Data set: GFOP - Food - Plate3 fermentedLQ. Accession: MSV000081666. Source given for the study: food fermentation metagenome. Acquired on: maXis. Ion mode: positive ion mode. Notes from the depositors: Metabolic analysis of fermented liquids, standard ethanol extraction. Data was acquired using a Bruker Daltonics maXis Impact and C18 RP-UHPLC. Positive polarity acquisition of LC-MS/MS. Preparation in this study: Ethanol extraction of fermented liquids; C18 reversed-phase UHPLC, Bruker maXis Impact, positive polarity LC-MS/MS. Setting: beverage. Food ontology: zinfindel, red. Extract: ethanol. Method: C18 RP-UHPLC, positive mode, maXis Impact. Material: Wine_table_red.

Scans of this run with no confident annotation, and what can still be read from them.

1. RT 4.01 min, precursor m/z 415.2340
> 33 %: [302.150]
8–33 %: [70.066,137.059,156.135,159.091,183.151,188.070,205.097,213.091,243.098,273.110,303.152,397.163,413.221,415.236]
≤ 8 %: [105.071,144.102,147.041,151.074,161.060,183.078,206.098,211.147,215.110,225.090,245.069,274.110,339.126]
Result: Ion formula probably C22H31N4O4+. Confidence 0.58.
Peak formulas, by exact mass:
- m/z 105.071 C8H9+
- m/z 137.059 C8H9O2+
- m/z 144.102 C7H14NO2+
- m/z 159.091 C10H11N2+
- m/z 161.060 C10H9O2+
- m/z 188.070 C11H10NO2+
- m/z 205.097 C11H13N2O2+
- m/z 211.147 C16H19+
- m/z 213.091 C14H13O2+
- m/z 225.090 C15H13O2+
- m/z 302.150 C16H20N3O3+
- m/z 415.236 C22H31N4O4+ precursor
Ranked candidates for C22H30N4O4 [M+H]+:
- CCC(C)C(N)C(=O)N1CCCC1C(=O)NC(Cc1c[nH]c2ccccc12)C(=O)O (22%)
- CC(C)CC(N)C(=O)N1CCCC1C(=O)NC(Cc1c[nH]c2ccccc12)C(=O)O (6%)
- CC(C)CC(NC(=O)C1CCCN1)C(=O)NC(Cc1c[nH]c2ccccc12)C(=O)O (3%)
- something else (69%)

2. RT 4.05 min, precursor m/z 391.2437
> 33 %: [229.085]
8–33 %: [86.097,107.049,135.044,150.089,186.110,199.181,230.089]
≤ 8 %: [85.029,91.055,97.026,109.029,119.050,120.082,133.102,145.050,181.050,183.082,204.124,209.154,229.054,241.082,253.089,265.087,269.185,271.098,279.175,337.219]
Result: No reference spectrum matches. No formula scored well. Low-mass fragments fit 91.055 C7H7+, 86.097 C5H12N+, 85.029 C4H5O2+.

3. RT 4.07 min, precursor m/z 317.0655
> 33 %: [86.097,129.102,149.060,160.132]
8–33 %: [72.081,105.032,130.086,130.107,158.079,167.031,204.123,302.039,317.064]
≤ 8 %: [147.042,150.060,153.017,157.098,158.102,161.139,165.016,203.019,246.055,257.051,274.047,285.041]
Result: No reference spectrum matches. No formula scored well. Low-mass fragments fit 86.097 C5H12N+, 72.081 C4H10N+.

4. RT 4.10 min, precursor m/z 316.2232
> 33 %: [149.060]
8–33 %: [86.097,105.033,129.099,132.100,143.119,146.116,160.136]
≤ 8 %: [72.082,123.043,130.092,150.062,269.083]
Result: Ion formula probably C15H30N3O4+. This spectrum alone may not be enough to confirm it. Confidence 0.63.
Peak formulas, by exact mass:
- m/z 86.097 C5H12N+
- m/z 105.033 C7H5O+
- m/z 123.043 C7H7O2+
- m/z 149.060 C9H9O2+

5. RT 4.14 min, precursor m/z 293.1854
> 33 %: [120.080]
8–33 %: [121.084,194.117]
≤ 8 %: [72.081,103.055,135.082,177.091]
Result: [M+H]+ of C16H24N2O3; probably CCOC(=O)C(Cc1ccccc1)NC(=O)C(N)C(C)C or a near isomer. Confidence 0.74.
Peak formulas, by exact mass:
- m/z 72.081 C4H10N+
- m/z 120.080 C8H10N+
- m/z 194.117 C11H16NO2+ loss of C5H9NO
Ranked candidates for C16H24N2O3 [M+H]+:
- CCOC(=O)C(Cc1ccccc1)NC(=O)C(N)C(C)C (74%)
- something else (26%)

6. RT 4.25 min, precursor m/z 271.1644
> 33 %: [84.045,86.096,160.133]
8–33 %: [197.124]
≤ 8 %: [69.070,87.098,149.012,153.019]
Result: Likely formula C13H22N2O4 ([M+H]+, ion C13H23N2O4+). Confidence 0.86.
Peak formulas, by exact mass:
- m/z 69.070 C5H9+
- m/z 84.045 C4H6NO+
- m/z 86.096 C5H12N+
- m/z 160.133 C8H18NO2+
Ranked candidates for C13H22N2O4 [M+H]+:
- CCOC(=O)C(NC(=O)C1CCC(=O)N1)C(C)CC (in silico) (21%)
- something else (79%)

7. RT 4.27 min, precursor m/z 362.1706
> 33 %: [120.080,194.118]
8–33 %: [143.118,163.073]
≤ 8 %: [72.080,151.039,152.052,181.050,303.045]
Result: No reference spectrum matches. Formula candidates: C18H24N3O5+ (87% of fragment height). Top candidate: [M+H]+ of C18H23N3O5. Under C18H24N3O5+: peaks explained: 194.118 C11H16NO2+, 181.050 C9H9O4+, 151.039 C8H7O3+, 143.118 C7H15N2O+, 120.080 C8H10N+, 72.080 C4H10N+.

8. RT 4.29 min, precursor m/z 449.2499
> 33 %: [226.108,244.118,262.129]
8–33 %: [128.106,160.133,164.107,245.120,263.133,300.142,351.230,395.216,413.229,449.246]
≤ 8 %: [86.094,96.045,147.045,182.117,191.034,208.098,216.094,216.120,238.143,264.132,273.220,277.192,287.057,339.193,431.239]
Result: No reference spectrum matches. No formula scored well. Losses from the precursor: 2 H2O to 413.229. Low-mass fragments fit 160.133 C8H18NO2+.

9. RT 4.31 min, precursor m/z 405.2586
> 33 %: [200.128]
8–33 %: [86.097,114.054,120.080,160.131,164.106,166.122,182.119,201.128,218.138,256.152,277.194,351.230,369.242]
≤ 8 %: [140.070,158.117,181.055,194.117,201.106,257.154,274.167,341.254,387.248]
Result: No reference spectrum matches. No formula scored well. Low-mass fragments fit 120.080 C8H10N+, 114.054 C5H8NO2+, 86.097 C5H12N+.

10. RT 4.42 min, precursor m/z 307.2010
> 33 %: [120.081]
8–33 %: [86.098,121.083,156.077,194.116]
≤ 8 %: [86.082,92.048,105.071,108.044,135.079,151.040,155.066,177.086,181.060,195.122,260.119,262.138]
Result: Likely formula C17H26N2O3 ([M+H]+, ion C17H27N2O3+). Class: Carboxylic acids and derivatives. This scan alone may not settle the call. Confidence 0.93.
Peak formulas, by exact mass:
- m/z 120.081 C8H10N+
- m/z 194.116 C11H16NO2+
Ranked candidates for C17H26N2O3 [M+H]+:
- CCOC(=O)C(CC(C)C)NC(=O)C(N)Cc1ccccc1 (in silico) (18%)
- something else (82%)

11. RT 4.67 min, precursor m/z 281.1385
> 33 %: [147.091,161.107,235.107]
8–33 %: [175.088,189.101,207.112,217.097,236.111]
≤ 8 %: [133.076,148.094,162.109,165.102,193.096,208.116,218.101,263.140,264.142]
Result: Ion formula probably C15H21O5+. This spectrum alone may not be enough to confirm it. Some main peaks are unassigned, so the spectrum may be mixed.

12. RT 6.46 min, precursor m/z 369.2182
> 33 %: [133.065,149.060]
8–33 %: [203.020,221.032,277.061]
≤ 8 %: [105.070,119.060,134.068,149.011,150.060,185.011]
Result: [M+H]+ of C22H28N2O3, probably Methoxyfenozide, COc1cccc(C(=O)NN(C(=O)c2cc(C)cc(C)c2)C(C)(C)C)c1C. Confidence 0.82.
Peak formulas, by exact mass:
- m/z 105.070 C8H9+
- m/z 119.060 C7H7N2+
- m/z 133.065 C9H9O+
- m/z 149.060 C9H9O2+
Ranked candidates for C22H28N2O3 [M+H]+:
- Methoxyfenozide, COc1cccc(C(=O)NN(C(=O)c2cc(C)cc(C)c2)C(C)(C)C)c1C (82%)
- something else (18%)

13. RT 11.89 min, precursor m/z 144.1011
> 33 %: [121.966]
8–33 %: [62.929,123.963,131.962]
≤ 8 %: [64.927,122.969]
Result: Likely inorganic or metal-containing ion. Confidence 0.80.
